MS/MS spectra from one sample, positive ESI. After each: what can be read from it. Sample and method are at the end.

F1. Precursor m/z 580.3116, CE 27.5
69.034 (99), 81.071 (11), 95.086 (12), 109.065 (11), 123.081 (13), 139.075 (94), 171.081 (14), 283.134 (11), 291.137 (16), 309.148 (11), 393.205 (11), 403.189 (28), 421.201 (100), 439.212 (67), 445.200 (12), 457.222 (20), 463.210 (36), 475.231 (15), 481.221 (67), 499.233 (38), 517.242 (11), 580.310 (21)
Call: Low-mass fragments fit 123.081 C8H11O+, 109.065 C7H9O+, 95.086 C7H11+. Formula: undetermined. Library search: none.

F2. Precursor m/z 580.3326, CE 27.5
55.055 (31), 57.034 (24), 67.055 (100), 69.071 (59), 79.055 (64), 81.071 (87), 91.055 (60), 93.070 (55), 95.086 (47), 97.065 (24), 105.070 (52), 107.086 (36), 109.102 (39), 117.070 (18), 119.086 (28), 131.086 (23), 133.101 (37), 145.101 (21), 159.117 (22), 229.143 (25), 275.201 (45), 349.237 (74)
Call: Low-mass fragments fit 145.101 C11H13+, 133.101 C10H13+, 131.086 C10H11+, 119.086 C9H11+, 117.070 C9H9+, 109.102 C8H13+, 107.086 C8H11+, 105.070 C8H9+, 97.065 C6H9O+, 95.086 C7H11+, 93.070 C7H9+, 91.055 C7H7+. Often a marker: 91.055 (benzyl or tropylium); isomers are possible. Formula: undetermined. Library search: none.

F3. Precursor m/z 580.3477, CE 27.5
55.055 (14, C4H7+), 83.050 (100, C5H7O+), 93.070 (5, C7H9+), 95.086 (7, C7H11+), 105.070 (4, C8H9+), 119.086 (5, C9H11+), 121.101 (4, C9H13+), 133.101 (5, C10H13+), 145.101 (5, C11H13+), 157.101 (6, C12H13+), 159.117 (4, C12H15+), 171.117 (4, C13H15+), 183.117 (4, C14H15+), 185.133 (5, C14H17+), 325.217 (5, C22H29O2+), 379.263 (8), 407.258 (65), 408.262 (6), 425.268 (24)
Call: Ion formula probably C31H50NO9+. Estimated probability 0.60.

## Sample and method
Species named by the depositors: Schisandra chinensis
Mass spectrometer: Q Exactive
Data set: Reference metabolome of Schisandra chinensis, several tissues, redundant spectra removed
